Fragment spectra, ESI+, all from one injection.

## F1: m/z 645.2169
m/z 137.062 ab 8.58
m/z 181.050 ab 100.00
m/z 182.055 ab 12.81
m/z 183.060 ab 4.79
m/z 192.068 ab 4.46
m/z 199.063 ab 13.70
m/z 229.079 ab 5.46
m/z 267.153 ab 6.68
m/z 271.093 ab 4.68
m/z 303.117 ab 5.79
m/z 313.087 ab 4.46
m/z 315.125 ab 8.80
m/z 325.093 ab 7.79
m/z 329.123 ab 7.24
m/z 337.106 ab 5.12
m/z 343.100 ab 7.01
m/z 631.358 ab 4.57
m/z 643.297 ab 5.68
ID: Ion C32H37O14+, likely [M+H]+ of C32H36O14; structure open. This scan alone may not settle the call. Estimated probability 0.70. Observed at 167 s.
Peak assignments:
m/z 181.050 C9H9O4+
m/z 303.117 C24H15+
m/z 313.087 C21H13O3+
m/z 325.093 C15H17O8+
m/z 329.123 C15H21O8+
m/z 337.106 C20H17O5+

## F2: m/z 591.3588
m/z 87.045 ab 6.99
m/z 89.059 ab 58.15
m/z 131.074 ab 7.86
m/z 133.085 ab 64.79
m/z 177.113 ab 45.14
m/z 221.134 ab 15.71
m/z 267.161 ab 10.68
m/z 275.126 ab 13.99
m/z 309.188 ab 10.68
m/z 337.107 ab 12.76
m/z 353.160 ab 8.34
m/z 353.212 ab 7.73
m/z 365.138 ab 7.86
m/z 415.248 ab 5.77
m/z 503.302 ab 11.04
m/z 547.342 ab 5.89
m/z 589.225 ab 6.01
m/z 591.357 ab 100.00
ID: Ion formula C26H55O14+; adduct and structure open. This scan alone may not settle the call. Observed at 168 s.

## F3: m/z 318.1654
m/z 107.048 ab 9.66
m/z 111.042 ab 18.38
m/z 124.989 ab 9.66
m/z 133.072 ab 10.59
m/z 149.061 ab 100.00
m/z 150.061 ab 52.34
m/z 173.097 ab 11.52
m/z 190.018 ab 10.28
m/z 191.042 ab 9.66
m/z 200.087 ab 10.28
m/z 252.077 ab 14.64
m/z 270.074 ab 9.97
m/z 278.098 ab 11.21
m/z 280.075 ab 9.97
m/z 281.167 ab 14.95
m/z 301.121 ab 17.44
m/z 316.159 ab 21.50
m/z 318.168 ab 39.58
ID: Ion formula probably C13H24N3O6+. The call may need more than this one scan. Observed at 168 s.

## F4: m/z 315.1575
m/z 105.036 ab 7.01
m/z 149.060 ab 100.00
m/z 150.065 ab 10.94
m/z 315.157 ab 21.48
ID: Ion C19H23O4+, likely [M+H]+ of C19H22O4; structure open. Class: Benzene and substituted derivatives. This scan alone may not settle the call. Estimated probability 0.89. Observed at 169 s.
Peak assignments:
m/z 149.060 C9H9O2+
m/z 315.157 C19H23O4+ (precursor)

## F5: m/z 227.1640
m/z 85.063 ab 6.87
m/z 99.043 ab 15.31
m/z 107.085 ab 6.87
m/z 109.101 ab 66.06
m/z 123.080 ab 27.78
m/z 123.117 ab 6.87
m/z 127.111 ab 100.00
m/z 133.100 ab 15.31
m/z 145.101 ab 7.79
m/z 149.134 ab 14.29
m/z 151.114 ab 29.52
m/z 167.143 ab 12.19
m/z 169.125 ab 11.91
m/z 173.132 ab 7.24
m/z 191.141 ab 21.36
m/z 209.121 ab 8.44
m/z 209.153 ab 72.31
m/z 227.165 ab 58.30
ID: Ion C13H23O3+, likely [M+H]+ of C13H22O3; structure open. This scan alone may not settle the call. Estimated probability 0.90. Observed at 169 s.
Peak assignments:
m/z 99.043 C5H7O2+
m/z 107.085 C8H11+
m/z 109.101 C8H13+
m/z 123.080 C8H11O+
m/z 123.117 C9H15+
m/z 127.111 C8H15O+
m/z 145.101 C11H13+
m/z 167.143 C11H19O+
m/z 173.132 C13H17+
m/z 209.153 C13H21O2+
m/z 227.165 C13H23O3+ (precursor)

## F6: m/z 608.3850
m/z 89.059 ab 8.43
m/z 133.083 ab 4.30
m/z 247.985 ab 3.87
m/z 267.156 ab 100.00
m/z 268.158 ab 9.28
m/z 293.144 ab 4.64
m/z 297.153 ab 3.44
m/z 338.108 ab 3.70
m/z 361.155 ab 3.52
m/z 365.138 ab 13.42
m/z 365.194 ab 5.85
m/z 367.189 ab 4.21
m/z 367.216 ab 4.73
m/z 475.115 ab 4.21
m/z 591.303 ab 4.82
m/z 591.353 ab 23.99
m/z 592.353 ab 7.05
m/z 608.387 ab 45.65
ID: Ion formula C26H58NO14+; adduct and structure open. This scan alone may not settle the call. Much of the strong signal is not assigned to this ion. Observed at 169 s.

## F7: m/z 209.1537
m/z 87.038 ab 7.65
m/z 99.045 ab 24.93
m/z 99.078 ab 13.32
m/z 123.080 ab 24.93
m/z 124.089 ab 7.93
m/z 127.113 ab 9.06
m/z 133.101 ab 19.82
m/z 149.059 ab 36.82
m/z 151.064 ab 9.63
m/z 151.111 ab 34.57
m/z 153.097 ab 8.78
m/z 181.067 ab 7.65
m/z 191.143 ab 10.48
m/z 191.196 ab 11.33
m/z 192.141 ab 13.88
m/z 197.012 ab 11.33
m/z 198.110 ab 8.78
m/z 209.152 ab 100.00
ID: Ion C13H21O2+, likely [M+H]+ of C13H20O2; structure open. Observed at 170 s.

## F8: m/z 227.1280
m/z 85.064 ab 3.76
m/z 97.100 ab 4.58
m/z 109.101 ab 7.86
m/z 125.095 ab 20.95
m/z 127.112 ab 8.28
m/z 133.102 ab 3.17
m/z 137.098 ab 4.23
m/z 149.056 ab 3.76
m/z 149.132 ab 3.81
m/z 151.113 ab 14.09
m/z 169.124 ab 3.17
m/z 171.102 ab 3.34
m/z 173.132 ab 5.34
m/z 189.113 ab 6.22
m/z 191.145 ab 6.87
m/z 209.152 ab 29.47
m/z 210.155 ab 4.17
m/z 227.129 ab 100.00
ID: Ion formula C12H19O4+; adduct and structure open. This scan alone may not settle the call. Estimated probability 0.98. Observed at 171 s.
Peak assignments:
m/z 85.064 C5H9O+
m/z 109.101 C8H13+
m/z 125.095 C8H13O+
m/z 127.112 C8H15O+
m/z 133.102 C10H13+
m/z 149.132 C11H17+
m/z 151.113 C10H15O+
m/z 171.102 C9H15O3+
m/z 189.113 C9H17O4+
m/z 227.129 C12H19O4+ (precursor)

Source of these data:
Organism or sample type: Homo sapiens
Instrument: maXis
Sample: material: feces
Title: Danone fermentation study
Tags: fecal, fermentation, fermented foods
